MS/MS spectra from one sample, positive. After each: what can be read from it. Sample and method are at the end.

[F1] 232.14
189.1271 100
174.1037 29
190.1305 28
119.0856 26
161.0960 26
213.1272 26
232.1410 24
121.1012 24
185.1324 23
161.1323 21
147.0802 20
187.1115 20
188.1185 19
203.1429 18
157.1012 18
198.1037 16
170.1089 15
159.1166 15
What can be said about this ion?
Unassigned. Retention 196 s.

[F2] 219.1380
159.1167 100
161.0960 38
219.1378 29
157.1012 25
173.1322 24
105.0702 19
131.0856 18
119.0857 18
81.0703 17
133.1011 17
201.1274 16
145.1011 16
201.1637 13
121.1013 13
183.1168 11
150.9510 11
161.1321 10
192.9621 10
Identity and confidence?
Low-mass fragments fit 161.0960 C11H13O+, 159.1167 C12H15+, 157.1012 C12H13+, 145.1011 C11H13+, 131.0856 C10H11+, 119.0857 C9H11+, 105.0702 C8H9+, 81.0703 C6H9+. Retention 197 s.

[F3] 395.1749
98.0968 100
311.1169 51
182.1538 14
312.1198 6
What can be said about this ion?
Low-mass fragments fit 98.0968 C6H12N+. Retention 197 s.

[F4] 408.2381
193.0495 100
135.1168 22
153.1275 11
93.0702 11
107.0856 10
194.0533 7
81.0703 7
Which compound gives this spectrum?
Low-mass fragments fit 153.1275 C10H17O+, 135.1168 C10H15+, 107.0856 C8H11+, 93.0702 C7H9+, 81.0703 C6H9+. Retention 198 s.

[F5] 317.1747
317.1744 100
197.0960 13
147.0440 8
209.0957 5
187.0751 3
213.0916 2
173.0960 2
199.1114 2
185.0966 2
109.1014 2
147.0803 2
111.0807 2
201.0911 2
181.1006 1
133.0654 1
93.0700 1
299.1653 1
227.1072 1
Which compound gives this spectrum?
Low-mass fragments fit 173.0960 C12H13O+, 147.0803 C10H11O+, 111.0807 C7H11O+, 109.1014 C8H13+, 93.0700 C7H9+. Retention 198 s.

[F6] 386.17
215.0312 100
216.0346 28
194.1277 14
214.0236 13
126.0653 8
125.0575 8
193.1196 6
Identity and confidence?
Likely iron adduct ion: FeC13H34N2O7+. A better scan would help confirm this. Retention 198 s.

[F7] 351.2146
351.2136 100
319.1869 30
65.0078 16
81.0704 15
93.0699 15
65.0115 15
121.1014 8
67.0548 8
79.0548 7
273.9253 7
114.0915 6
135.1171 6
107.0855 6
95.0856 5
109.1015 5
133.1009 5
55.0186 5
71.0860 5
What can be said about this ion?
Low-mass fragments fit 135.1171 C10H15+, 114.0915 C6H12NO+, 109.1015 C8H13+, 107.0855 C8H11+, 95.0856 C7H11+, 93.0699 C7H9+, 81.0704 C6H9+, 79.0548 C6H7+, 71.0860 C5H11+, 67.0548 C5H7+. Retention 199 s.

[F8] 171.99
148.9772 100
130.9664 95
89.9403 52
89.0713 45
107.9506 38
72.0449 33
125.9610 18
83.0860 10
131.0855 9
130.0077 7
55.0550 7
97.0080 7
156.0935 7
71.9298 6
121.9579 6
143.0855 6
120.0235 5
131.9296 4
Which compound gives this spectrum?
Likely inorganic or metal-containing ion. Retention 199 s.

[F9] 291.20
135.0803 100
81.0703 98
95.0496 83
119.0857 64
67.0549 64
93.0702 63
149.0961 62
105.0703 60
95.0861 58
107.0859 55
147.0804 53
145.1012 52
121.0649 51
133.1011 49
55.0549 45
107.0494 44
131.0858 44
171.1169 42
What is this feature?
Low-mass fragments fit 81.0703 C6H9+, 67.0549 C5H7+. Retention 200 s.

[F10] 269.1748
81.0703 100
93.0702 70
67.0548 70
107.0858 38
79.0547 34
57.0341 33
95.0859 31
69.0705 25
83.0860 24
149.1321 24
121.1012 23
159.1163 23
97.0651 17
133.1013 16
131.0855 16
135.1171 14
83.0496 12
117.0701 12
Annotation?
Low-mass fragments fit 135.1171 C10H15+, 107.0858 C8H11+, 97.0651 C6H9O+, 95.0859 C7H11+, 93.0702 C7H9+, 83.0860 C6H11+, 83.0496 C5H7O+, 81.0703 C6H9+, 79.0547 C6H7+, 69.0705 C5H9+, 67.0548 C5H7+, 57.0341 C3H5O+. Retention 201 s.

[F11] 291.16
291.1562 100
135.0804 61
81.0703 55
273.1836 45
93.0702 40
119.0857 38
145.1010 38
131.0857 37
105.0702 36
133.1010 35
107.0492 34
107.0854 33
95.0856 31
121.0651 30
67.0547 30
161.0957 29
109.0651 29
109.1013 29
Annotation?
Low-mass fragments fit 145.1010 C11H13+, 135.0804 C9H11O+, 131.0857 C10H11+, 121.0651 C8H9O+, 119.0857 C9H11+, 109.1013 C8H13+, 109.0651 C7H9O+, 107.0854 C8H11+, 107.0492 C7H7O+, 105.0702 C8H9+, 95.0856 C7H11+, 93.0702 C7H9+, 81.0703 C6H9+, 67.0547 C5H7+. Retention 201 s.

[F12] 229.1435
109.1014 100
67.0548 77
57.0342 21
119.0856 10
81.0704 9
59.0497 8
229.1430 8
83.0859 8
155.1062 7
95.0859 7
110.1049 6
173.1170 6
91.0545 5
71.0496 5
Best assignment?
Low-mass fragments fit 109.1014 C8H13+, 95.0859 C7H11+, 83.0859 C6H11+, 81.0704 C6H9+, 67.0548 C5H7+, 59.0497 C3H7O+. Retention 202 s.

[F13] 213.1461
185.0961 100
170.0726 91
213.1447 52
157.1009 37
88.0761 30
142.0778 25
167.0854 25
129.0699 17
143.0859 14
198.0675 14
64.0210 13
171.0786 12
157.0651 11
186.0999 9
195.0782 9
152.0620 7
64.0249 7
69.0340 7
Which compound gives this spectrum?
No annotation. Retention 203 s.

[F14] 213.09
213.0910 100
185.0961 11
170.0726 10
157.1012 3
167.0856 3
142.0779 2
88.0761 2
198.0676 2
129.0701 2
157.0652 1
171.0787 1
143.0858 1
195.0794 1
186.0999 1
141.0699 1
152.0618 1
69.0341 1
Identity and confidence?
Low-mass fragments fit 157.1012 C12H13+, 143.0858 C11H11+, 141.0699 C11H9+, 129.0701 C10H9+, 88.0761 C4H10NO+, 69.0341 C4H5O+. Retention 204 s.

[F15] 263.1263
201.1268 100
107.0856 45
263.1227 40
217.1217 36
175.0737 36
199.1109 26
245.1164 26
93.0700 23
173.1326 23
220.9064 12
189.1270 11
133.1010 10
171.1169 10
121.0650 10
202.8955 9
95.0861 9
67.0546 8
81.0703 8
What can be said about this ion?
Low-mass fragments fit 173.1326 C13H17+, 171.1169 C13H15+, 121.0650 C8H9O+, 107.0856 C8H11+, 95.0861 C7H11+, 93.0700 C7H9+, 81.0703 C6H9+, 67.0546 C5H7+. Retention 206 s.

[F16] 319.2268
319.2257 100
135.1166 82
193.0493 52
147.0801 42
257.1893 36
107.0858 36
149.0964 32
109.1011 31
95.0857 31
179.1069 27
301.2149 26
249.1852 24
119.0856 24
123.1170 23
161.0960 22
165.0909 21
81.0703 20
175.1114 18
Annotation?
Low-mass fragments fit 161.0960 C11H13O+, 149.0964 C10H13O+, 135.1166 C10H15+, 123.1170 C9H15+, 119.0856 C9H11+, 109.1011 C8H13+, 107.0858 C8H11+, 95.0857 C7H11+, 81.0703 C6H9+. Retention 206 s.

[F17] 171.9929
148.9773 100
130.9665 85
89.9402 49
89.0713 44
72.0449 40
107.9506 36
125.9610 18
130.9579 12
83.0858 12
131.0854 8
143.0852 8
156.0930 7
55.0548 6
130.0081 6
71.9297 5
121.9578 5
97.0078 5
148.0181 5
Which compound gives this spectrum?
Likely inorganic or metal-containing ion. Retention 207 s.

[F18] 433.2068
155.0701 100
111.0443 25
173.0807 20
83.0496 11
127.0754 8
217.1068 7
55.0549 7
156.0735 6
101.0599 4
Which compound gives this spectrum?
Low-mass fragments fit 155.0701 C8H11O3+, 127.0754 C7H11O2+, 111.0443 C6H7O2+, 83.0496 C5H7O+. Retention 208 s.

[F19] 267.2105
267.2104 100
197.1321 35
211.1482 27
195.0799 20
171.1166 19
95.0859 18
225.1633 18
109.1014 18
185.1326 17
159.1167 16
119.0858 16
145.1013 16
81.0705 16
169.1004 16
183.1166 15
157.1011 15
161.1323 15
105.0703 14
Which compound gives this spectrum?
Low-mass fragments fit 171.1166 C13H15+, 161.1323 C12H17+, 159.1167 C12H15+, 157.1011 C12H13+, 145.1013 C11H13+, 119.0858 C9H11+, 109.1014 C8H13+, 105.0703 C8H9+, 95.0859 C7H11+, 81.0705 C6H9+. Retention 209 s.

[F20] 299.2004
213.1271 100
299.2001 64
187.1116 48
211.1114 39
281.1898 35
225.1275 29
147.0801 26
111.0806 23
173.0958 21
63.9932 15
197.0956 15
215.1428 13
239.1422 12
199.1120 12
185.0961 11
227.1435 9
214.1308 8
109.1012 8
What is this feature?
Low-mass fragments fit 111.0806 C7H11O+, 109.1012 C8H13+. Retention 209 s.

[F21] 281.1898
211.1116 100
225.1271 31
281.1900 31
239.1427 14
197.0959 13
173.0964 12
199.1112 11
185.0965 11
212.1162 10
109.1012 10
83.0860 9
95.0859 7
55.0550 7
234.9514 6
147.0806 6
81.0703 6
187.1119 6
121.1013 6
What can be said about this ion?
Low-mass fragments fit 109.1012 C8H13+, 95.0859 C7H11+, 83.0860 C6H11+, 81.0703 C6H9+. Retention 210 s.

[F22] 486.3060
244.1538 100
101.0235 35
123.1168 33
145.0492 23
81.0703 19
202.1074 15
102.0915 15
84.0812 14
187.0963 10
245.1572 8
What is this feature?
Low-mass fragments fit 123.1168 C9H15+, 102.0915 C5H12NO+, 101.0235 C4H5O3+, 84.0812 C5H10N+, 81.0703 C6H9+. Retention 211 s.

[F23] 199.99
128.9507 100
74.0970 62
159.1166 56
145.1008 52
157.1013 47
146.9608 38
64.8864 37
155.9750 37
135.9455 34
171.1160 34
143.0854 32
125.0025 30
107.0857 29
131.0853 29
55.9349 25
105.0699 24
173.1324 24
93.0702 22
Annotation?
Likely iron adduct ion: FeC4H13O3Cl+. A better scan would help confirm this. Retention 211 s.

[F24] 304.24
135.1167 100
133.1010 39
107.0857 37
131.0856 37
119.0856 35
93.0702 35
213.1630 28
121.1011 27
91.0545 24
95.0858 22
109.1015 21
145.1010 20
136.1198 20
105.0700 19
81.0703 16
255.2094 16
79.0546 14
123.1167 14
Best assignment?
Low-mass fragments fit 145.1010 C11H13+, 135.1167 C10H15+, 131.0856 C10H11+, 123.1167 C9H15+, 119.0856 C9H11+, 109.1015 C8H13+, 107.0857 C8H11+, 105.0700 C8H9+, 95.0858 C7H11+, 93.0702 C7H9+, 91.0545 C7H7+, 81.0703 C6H9+, 79.0546 C6H7+. Retention 211 s.

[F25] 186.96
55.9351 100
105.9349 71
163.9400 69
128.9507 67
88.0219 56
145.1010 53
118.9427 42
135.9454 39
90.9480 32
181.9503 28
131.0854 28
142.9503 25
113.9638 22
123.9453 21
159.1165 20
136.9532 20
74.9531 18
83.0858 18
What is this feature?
Likely inorganic or metal-containing ion. Retention 211 s.

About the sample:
Organism or sample type: Euphorbiaceae
Instrument: Q-Exactive Plus
Preparation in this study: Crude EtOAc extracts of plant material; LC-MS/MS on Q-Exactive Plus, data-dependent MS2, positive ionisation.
Sample: material: plant crude extract; setting: New Caledonia; method: Q-Exactive Plus, ddMS2, positive mode; extract: ethyl acetate
Dataset: New Caledonian Euphorbiaceae part2
